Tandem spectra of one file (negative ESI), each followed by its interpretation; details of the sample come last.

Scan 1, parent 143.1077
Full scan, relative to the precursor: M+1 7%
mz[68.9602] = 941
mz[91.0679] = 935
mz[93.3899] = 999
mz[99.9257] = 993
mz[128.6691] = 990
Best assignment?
Best ion formula, uncertain: C8H15O2-. Much of the strong signal is not assigned to this ion. RT = 13.3 min CE 40.

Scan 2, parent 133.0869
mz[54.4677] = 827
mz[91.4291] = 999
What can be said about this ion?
Best ion formula, uncertain: C6H13O3-. This ion alone may not settle the call. Much of the strong signal is not assigned to this ion. RT = 13.3 min CE 40.

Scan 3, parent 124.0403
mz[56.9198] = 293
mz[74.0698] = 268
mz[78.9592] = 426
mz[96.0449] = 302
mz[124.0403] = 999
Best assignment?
Best ion formula, uncertain: C6H6NO2-. The spectrum may be mixed. RT = 13.3 min CE 40.

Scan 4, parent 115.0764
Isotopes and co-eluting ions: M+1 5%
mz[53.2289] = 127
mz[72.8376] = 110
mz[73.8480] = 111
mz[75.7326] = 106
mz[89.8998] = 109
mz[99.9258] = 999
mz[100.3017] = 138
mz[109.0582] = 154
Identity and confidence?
Best ion formula, uncertain: C6H11O2-. Much of the strong signal is not assigned to this ion. RT = 13.3 min CE 40.

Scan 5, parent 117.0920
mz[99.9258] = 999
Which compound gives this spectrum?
Best ion formula, uncertain: C6H13O2-. The spectrum may be mixed. RT = 13.3 min CE 40.

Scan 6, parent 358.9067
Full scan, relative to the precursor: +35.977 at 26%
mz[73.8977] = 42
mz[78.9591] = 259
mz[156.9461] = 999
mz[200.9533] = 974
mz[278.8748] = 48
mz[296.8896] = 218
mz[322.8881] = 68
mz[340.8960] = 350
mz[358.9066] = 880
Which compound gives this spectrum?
Likely inorganic or metal-containing ion. Estimated probability 0.80. RT = 13.4 min CE 40.

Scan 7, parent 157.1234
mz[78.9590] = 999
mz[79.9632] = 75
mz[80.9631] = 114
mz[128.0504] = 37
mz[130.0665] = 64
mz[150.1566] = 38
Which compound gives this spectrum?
Best ion formula, uncertain: C9H17O2-. Much of the strong signal is not assigned to this ion. The spectrum may be mixed. RT = 13.4 min CE 40.

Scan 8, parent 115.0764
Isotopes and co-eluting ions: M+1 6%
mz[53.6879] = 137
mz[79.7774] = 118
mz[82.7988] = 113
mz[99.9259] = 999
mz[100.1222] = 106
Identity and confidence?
Best ion formula, uncertain: C6H11O2-. A better scan would help confirm this. Much of the strong signal is not assigned to this ion. RT = 13.5 min CE 40.

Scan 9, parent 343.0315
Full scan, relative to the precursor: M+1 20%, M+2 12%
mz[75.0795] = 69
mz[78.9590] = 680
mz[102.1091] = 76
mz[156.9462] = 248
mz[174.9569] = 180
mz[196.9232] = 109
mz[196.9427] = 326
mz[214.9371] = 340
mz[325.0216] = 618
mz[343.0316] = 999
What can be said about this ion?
Likely inorganic or metal-containing ion. Estimated probability 0.80. RT = 13.5 min CE 40.

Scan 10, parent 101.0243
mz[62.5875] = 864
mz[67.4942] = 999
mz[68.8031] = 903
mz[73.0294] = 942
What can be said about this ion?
Best ion formula, uncertain: C4H5O3-. This ion alone may not settle the call. The spectrum may be mixed. RT = 13.6 min CE 40.

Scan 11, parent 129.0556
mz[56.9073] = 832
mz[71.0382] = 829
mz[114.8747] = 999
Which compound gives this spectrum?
Best ion formula, uncertain: C6H9O3-. The spectrum may be mixed. RT = 13.7 min CE 40.

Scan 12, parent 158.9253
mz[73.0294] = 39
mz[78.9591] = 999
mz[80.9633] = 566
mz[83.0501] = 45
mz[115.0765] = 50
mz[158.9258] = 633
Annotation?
Likely inorganic or metal-containing ion. Estimated probability 0.80. The spectrum may be mixed. RT = 13.7 min CE 40.

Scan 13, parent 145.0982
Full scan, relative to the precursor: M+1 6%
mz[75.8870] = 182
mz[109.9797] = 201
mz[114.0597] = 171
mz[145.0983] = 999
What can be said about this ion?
Best ion formula, uncertain: C6H13N2O2-. RT = 13.8 min CE 40.

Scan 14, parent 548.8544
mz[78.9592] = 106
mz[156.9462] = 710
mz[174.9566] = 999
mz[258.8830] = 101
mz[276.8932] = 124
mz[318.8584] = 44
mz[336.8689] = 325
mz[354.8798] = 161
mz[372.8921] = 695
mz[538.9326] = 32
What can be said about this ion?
Likely inorganic or metal-containing ion. Estimated probability 0.80. The spectrum may be mixed. RT = 13.8 min CE 40.

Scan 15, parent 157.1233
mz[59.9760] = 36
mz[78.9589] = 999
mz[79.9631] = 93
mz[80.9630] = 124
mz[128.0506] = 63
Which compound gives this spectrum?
Best ion formula, uncertain: C9H17O2-. Much of the strong signal is not assigned to this ion. The spectrum may be mixed. RT = 13.8 min CE 40.

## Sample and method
Acquired on: Thermo Q Exactive HF-X Orbitrap
Method: negative ion data-dependent MS/MS
Run type: pooled QC
Sample: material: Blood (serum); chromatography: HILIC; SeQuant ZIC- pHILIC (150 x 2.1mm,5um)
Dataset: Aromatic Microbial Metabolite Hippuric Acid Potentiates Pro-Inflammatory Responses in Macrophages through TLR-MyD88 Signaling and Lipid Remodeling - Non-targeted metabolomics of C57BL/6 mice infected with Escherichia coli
